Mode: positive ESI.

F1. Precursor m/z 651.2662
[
    88.941 , 2
    183.867 , 2
    357.424 , 2
    382.213 , 17 [C22H28N3O3+]
    385.158 , 2
    426.202 , 59 [C23H28N3O5+]
    452.182 , 5 [C24H26N3O6+]
    456.213 , 100 [C24H30N3O6+]
    482.193 , 7 [C25H28N3O7+]
    535.928 , 2
    603.242 , 4
    621.255 , 11 [C32H37N4O9+ (CH2O lost)]
    651.265 , 52 [C33H39N4O10+ (precursor)]
]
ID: Ion formula probably C33H39N4O10+. A better scan would help confirm this. Retention time: 4.6 min.

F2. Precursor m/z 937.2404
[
    86.017 , 2
    138.907 , 2
    163.039 , 32 [C9H7O3+]
    257.729 , 2
    266.189 , 2
    287.055 , 19 [C15H11O6+]
    304.693 , 3
    307.082 , 3
    433.091 , 8
    451.103 , 100
    508.192 , 3
    725.329 , 2
]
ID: Ion formula probably C40H50KO23+. This ion alone may not settle the call. Retention time: 4.4 min.

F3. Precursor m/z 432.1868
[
    57.034 , 3
    69.034 , 18 [C4H5O+]
    85.029 , 15 [C4H5O2+]
    87.045 , 34 [C4H7O2+]
    97.029 , 36 [C5H5O2+]
    115.039 , 91 [C5H7O3+]
    121.065 , 27 [C8H9O+]
    127.039 , 5 [C6H7O3+]
    133.050 , 100 [C5H9O4+]
    145.050 , 7 [C6H9O4+]
    145.065 , 3
    150.076 , 18 [C5H12NO4+]
    159.065 , 3
    161.802 , 3
    163.074 , 4
    227.036 , 3
    364.729 , 3
    428.517 , 3
]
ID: Tentatively C=Cc1ccc(OC2OC(COC3OCC(O)(CO)C3O)C(O)C(O)C2O)cc1 or a related isomer (C19H26O10, [M+NH4]+). Retention time: 4.5 min.
Candidates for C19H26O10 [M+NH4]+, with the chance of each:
- C=Cc1ccc(OC2OC(COC3OCC(O)(CO)C3O)C(O)C(O)C2O)cc1 (52%)
- none of these (48%)

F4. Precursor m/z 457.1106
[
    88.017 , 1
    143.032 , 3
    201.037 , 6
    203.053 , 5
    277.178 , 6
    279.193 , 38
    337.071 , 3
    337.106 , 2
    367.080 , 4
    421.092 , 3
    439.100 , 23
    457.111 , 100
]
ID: Ion formula C21H22NaO10+; adduct and structure open. A better scan would help confirm this. Retention time: 4.3 min.

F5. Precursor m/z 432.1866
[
    57.034 , 9 [C3H5O+]
    61.029 , 13 [C2H5O2+]
    69.034 , 15 [C4H5O+]
    73.029 , 100 [C3H5O2+]
    85.029 , 66 [C4H5O2+]
    97.029 , 58 [C5H5O2+]
    107.049 , 8 [C7H7O+]
    115.039 , 57 [C5H7O3+]
    121.065 , 60 [C8H9O+]
    127.039 , 32 [C6H7O3+]
    133.050 , 75 [C5H9O4+]
    145.050 , 54 [C6H9O4+]
    145.062 , 8
    145.064 , 7
    147.044 , 18 [C9H7O2+]
    150.076 , 15 [C5H12NO4+]
    163.060 , 17 [C6H11O5+]
    259.080 , 10
]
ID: Tentatively Ptelatoside A, C=Cc1ccc(OC2OC(COC3OCC(O)C(O)C3O)C(O)C(O)C2O)cc1 or a related isomer (C19H26O10, [M+NH4]+). Retention time: 4.3 min.
Candidates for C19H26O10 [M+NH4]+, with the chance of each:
- Ptelatoside A, C=Cc1ccc(OC2OC(COC3OCC(O)C(O)C3O)C(O)C(O)C2O)cc1 (33%)
- none of these (67%)

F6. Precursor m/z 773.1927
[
    87.007 , 3
    97.934 , 3
    147.044 , 14 [C9H7O2+]
    148.081 , 3
    163.039 , 44 [C9H7O3+]
    287.055 , 100 [C15H11O6+]
    288.075 , 3
    303.050 , 38 [C15H11O7+]
    337.094 , 6
    337.130 , 6 [C17H21O7+]
    374.279 , 3
    448.011 , 4
    491.585 , 3
    685.942 , 4
]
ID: Ion C36H37O19+, likely [M+H]+ of C36H36O19; structure open. Likely class: Flavonoids. Retention time: 4.8 min.
Candidates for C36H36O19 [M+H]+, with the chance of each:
- O=C(C=Cc1ccc(O)c(O)c1)OCC1OC(Oc2c(-c3ccc(O)cc3)oc3cc(OC4OC(CO)C(O)C(O)C4O)cc(O)c3c2=O)C(O)C(O)C1O (7%)
- O=C(C=Cc1ccc(O)c(O)c1)OCC1OC(Oc2cc3c(O)cc(=O)cc-3oc2-c2ccc(O)c(O)c2)C(OC2OC(CO)C(O)C(O)C2O)C(O)C1O (5%)
- none of these (88%)

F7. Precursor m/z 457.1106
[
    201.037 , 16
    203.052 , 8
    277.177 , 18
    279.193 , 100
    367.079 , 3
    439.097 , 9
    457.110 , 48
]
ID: Ion formula C21H22NaO10+; adduct and structure open. A better scan would help confirm this. Retention time: 4.4 min.

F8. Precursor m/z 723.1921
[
    127.039 , 38 [C6H7O3+]
    139.039 , 13 [C7H7O3+]
    163.039 , 25 [C9H7O3+]
    195.029 , 22 [C9H7O5+]
    247.060 , 100 [C13H11O5+]
    261.039 , 12 [C13H9O6+]
    271.060 , 22 [C15H11O5+]
    285.076 , 29 [C16H13O5+]
    289.070 , 18 [C15H13O6+]
    297.075 , 18 [C17H13O5+]
    315.088 , 20 [C17H15O6+]
    339.086 , 27 [C19H15O6+]
    351.086 , 13 [C20H15O6+]
    381.097 , 14 [C21H17O7+]
    399.107 , 13 [C21H19O8+]
    417.117 , 14 [C21H21O9+]
    457.092 , 11 [C26H17O8+]
    487.102 , 10 [C27H19O9+]
]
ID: Ion C36H35O16+, likely [M+H]+ of C36H34O16; structure open. Likely class: Flavonoids. Retention time: 4.5 min.

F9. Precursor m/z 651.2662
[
    382.213 , 20 [C22H28N3O3+]
    426.202 , 75 [C23H28N3O5+]
    426.260 , 4
    452.182 , 10 [C24H26N3O6+]
    456.213 , 100 [C24H30N3O6+]
    471.478 , 2
    482.193 , 14 [C25H28N3O7+]
    603.239 , 2
    621.260 , 11
    651.266 , 46 [C33H39N4O10+ (precursor)]
]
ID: Ion formula probably C33H39N4O10+. A better scan would help confirm this. Retention time: 4.8 min.

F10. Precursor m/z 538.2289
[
    85.029 , 7 [C4H5O2+]
    101.107 , 5
    131.018 , 5
    137.060 , 100 [C8H9O2+]
    148.033 , 5
    161.060 , 18 [C10H9O2+]
    175.075 , 33 [C11H11O2+]
    193.085 , 7
    205.087 , 6 [C12H13O3+]
    279.101 , 18 [C18H15O3+]
    311.127 , 55
    323.127 , 20
    329.136 , 10
    337.050 , 8
    337.089 , 10
    341.138 , 21
]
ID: Likely Dehydrodiconiferyl alcohol 4-O-beta-D-glucopyranoside, COc1cc(C2Oc3c(OC)cc(C=CCO)cc3C2CO)ccc1OC1OC(CO)C(O)C(O)C1O or a close isomer (C26H32O11, [M+NH4]+). Likely class: 2-arylbenzofuran flavonoids. Retention time: 4.4 min.
Candidates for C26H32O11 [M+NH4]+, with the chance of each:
- Dehydrodiconiferyl alcohol 4-O-beta-D-glucopyranoside, COc1cc(C2Oc3c(OC)cc(C=CCO)cc3C2CO)ccc1OC1OC(CO)C(O)C(O)C1O (85%)
- none of these (15%)

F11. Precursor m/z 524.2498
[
    75.045 , 8 [C3H7O2+]
    131.049 , 2
    137.060 , 38 [C8H9O2+]
    163.075 , 32 [C10H11O2+]
    175.075 , 100 [C11H11O2+]
    201.091 , 2
    325.144 , 11
    343.153 , 3
]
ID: Ion C26H38NO10+, likely [M+NH4]+ of C26H34O10; structure open. Retention time: 4.6 min.

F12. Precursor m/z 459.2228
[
    81.070 , 4
    85.029 , 5 [C4H5O2+]
    93.070 , 3
    99.081 , 4
    112.885 , 2
    119.086 , 22 [C9H11+]
    122.881 , 2
    127.039 , 5 [C6H7O3+]
    133.101 , 23 [C10H13+]
    135.117 , 5 [C10H15+]
    145.049 , 3
    175.148 , 100 [C13H19+]
    193.158 , 12 [C13H21O+]
    211.170 , 4
    309.075 , 6
    339.084 , 3
    363.087 , 3
]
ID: Ion C22H35O10+, likely [M+H]+ of C22H34O10; structure open. Retention time: 4.9 min.

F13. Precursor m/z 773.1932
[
    62.986 , 3
    63.909 , 3
    64.019 , 3
    85.058 , 4
    92.068 , 4
    137.100 , 4
    163.039 , 52 [C9H7O3+]
    287.055 , 100 [C15H11O6+]
    303.051 , 15 [C15H11O7+]
    307.083 , 4
    326.101 , 5
    393.449 , 5
    426.082 , 4
]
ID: Ion C36H37O19+, likely [M+H]+ of C36H36O19; structure open. Likely class: Flavonoids. Retention time: 4.8 min.
Candidates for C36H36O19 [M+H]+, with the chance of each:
- O=C(C=Cc1ccc(O)c(O)c1)OCC1OC(Oc2c(-c3ccc(O)cc3)oc3cc(OC4OC(CO)C(O)C(O)C4O)cc(O)c3c2=O)C(O)C(O)C1O (7%)
- O=C(C=Cc1ccc(O)c(O)c1)OCC1OC(Oc2cc3c(O)cc(=O)cc-3oc2-c2ccc(O)c(O)c2)C(OC2OC(CO)C(O)C(O)C2O)C(O)C1O (5%)
- none of these (88%)

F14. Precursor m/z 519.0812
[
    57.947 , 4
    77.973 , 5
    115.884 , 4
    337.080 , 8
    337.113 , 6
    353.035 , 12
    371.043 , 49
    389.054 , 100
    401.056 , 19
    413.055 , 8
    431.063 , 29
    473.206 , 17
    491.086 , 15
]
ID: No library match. Formula candidates: C20H23O14S+, score 0.10. Precursor loses CO to 491.086. Retention time: 4.4 min.

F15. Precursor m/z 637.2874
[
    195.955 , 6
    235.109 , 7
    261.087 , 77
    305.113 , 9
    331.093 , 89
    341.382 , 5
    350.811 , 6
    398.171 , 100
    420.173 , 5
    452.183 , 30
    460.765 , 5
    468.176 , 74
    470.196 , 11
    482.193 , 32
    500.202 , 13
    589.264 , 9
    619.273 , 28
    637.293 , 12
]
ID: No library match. Formula candidates: C33H41N4O9+, score 0.25. Retention time: 4.9 min.

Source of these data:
Organism or sample type: Pyrrosia lingua
Mass spectrometer: Orbitrap Fusion
Setting: botanical garden, adult live plants
Material: leaf
Data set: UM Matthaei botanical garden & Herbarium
Keywords: Plant peptides
